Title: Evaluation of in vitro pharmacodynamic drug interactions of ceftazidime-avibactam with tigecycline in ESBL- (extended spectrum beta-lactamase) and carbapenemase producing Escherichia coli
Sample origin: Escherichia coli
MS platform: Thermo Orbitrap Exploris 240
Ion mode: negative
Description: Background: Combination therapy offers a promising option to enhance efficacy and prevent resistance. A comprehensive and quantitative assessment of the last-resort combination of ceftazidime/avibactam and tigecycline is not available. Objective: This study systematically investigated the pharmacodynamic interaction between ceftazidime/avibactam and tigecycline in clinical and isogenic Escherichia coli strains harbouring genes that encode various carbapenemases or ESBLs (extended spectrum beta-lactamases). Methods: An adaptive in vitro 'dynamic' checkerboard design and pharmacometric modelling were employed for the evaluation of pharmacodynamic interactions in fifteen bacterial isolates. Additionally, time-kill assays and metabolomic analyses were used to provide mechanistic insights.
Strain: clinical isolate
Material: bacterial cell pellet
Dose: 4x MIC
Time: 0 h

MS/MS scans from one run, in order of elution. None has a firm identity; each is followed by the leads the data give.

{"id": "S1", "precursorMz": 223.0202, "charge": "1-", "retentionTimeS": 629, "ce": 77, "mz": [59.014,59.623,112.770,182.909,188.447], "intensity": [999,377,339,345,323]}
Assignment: Likely salt cluster ion: C6H9O6Na2-. This scan alone may not settle the call.

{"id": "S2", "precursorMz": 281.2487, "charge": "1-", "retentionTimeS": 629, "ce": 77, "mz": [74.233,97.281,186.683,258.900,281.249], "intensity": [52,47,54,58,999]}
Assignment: Ion formula C18H33O2-; adduct and structure open. This scan alone may not settle the call.

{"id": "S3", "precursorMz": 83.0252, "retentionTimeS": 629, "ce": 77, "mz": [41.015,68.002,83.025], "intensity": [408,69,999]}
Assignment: Losses from the precursor: C2H2O to 41.015. Likely formula C3H4N2O ([M-H]-, ion C3H3N2O-).
Possible structures for C3H4N2O [M-H]- (probability): N-cyanoacetamide, CC(=O)NC#N (39%); none of these (61%)

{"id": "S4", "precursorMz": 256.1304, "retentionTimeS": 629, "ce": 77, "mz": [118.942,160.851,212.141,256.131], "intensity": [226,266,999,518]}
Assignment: Losses from the precursor: CO2 to 212.141. Best ion formula, uncertain: C11H18N3O4-. The spectrum may be mixed.
Possible structures for C11H19N3O4 [M-H]- (probability): C=C(NC(=O)CNC(=O)C(N)CC(C)C)C(=O)O (in silico) (7%); PyroGlu-Lys, NCCCCC(NC(=O)C1CCC(=O)N1)C(=O)O (4%); none of these (89%)

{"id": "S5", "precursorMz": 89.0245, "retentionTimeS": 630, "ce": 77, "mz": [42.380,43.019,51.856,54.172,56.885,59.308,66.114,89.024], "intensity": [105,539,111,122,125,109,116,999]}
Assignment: Losses from the precursor: CH2O2 to 43.019. Ion formula C3H5O3-; adduct and structure open. This scan alone may not settle the call.

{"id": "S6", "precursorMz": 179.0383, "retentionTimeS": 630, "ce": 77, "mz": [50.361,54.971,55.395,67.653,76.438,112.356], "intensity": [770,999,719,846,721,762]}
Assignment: Best ion formula, uncertain: C6H11O4S-. This scan alone may not settle the call. Some main peaks are unassigned, so the spectrum may be mixed.

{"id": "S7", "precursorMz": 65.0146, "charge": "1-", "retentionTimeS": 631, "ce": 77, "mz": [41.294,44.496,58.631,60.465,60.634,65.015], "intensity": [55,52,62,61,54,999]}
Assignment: Best ion formula, uncertain: C3HN2-. This scan alone may not settle the call.

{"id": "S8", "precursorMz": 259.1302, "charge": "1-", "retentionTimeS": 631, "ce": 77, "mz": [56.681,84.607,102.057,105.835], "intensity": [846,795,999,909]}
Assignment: Best ion formula, uncertain: C11H19N2O5-. This scan alone may not settle the call. Some main peaks are unassigned, so the spectrum may be mixed.

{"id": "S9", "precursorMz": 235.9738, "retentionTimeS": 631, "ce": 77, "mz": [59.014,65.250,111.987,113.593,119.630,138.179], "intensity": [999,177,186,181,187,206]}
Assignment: Likely inorganic or metal-containing ion. This scan alone may not settle the call.

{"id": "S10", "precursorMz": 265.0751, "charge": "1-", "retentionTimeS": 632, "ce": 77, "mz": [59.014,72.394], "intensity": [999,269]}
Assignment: Best ion formula, uncertain: C10H17O6S-. This scan alone may not settle the call.

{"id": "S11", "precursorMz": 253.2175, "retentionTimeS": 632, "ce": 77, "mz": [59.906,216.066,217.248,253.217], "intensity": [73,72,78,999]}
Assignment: Ion formula C16H29O2-; adduct and structure open.

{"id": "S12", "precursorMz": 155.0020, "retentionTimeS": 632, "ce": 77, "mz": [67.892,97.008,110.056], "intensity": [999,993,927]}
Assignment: Best ion formula, uncertain: C3H7O5S-. This scan alone may not settle the call. Some main peaks are unassigned, so the spectrum may be mixed.

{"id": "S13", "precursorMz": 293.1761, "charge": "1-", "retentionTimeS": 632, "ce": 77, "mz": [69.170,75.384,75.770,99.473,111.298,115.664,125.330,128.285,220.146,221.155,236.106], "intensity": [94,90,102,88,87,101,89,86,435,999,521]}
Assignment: Likely formula C17H26O4 ([M-H]-, ion C17H25O4-).
Possible structures for C17H26O4 [M-H]- (probability): CC(C)(C)C1=CC(O)(CCC(=O)O)C=C(C(C)(C)C)C1=O (36%); CCOC(=O)C1=CC(O)(C(C)(C)C)C(=O)C(C(C)(C)C)=C1 (4%); (3,5-ditert-butyl-4-hydroxyphenyl) 3-hydroxypropanoate, CC(C)(C)c1cc(OC(=O)CCO)cc(C(C)(C)C)c1O (4%); none of these (56%)

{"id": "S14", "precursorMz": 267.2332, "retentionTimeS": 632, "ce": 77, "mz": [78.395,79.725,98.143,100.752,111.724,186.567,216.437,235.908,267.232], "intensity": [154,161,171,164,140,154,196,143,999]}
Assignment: Best ion formula, uncertain: C17H31O2-. This scan alone may not settle the call. Some main peaks are unassigned, so the spectrum may be mixed.

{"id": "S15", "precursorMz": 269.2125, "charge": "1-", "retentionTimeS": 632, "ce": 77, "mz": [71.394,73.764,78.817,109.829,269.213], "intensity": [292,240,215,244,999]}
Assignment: Ion formula C16H29O3-; adduct and structure open. May be an in-source fragment.

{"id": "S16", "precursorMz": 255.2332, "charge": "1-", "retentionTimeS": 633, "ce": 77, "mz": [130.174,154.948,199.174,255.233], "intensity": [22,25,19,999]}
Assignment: Likely formula C16H32O2 ([M-H]-, ion C16H31O2-).

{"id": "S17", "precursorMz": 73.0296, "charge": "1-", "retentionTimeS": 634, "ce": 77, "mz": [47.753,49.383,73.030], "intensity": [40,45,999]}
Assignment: Ion formula C3H5O2-; adduct and structure open. This scan alone may not settle the call.

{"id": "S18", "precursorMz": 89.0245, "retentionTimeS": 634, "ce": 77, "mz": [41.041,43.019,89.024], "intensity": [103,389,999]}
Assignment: Losses from the precursor: CH2O2 to 43.019. Ion formula C3H5O3-; adduct and structure open. This scan alone may not settle the call.

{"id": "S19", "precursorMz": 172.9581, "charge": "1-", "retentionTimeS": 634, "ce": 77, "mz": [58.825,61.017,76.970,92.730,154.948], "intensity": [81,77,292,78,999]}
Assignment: Losses from the precursor: H2O to 154.948. Best ion formula, uncertain: C2H5O5S2-. This scan alone may not settle the call.

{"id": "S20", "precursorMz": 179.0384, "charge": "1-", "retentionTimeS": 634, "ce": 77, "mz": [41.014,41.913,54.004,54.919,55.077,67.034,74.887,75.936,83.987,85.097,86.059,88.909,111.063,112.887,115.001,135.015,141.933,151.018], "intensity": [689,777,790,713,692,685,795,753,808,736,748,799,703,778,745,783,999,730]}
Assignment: Best ion formula, uncertain: C6H11O4S-. This scan alone may not settle the call. Some main peaks are unassigned, so the spectrum may be mixed.

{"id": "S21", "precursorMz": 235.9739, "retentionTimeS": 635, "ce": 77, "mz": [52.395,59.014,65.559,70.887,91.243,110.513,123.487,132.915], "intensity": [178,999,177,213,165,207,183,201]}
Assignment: Likely inorganic or metal-containing ion. This scan alone may not settle the call.

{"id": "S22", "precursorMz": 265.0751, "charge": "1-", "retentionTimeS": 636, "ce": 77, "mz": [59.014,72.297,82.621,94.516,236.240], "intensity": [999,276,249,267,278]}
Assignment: Ion formula C10H17O6S-; adduct and structure open. This scan alone may not settle the call. Some main peaks are unassigned, so the spectrum may be mixed.

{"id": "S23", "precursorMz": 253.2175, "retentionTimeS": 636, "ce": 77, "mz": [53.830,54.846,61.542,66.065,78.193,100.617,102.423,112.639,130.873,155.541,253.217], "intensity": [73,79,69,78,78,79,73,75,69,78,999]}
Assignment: Ion formula C16H29O2-; adduct and structure open. This scan alone may not settle the call.

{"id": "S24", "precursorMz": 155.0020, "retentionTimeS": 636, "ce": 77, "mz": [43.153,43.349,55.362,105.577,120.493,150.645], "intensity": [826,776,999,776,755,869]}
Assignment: Best ion formula, uncertain: C3H7O5S-. This scan alone may not settle the call. Some main peaks are unassigned, so the spectrum may be mixed.

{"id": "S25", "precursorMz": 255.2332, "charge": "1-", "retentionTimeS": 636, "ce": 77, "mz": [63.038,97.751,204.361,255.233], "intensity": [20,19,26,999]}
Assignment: Best ion formula, uncertain: C16H31O2-. This scan alone may not settle the call.
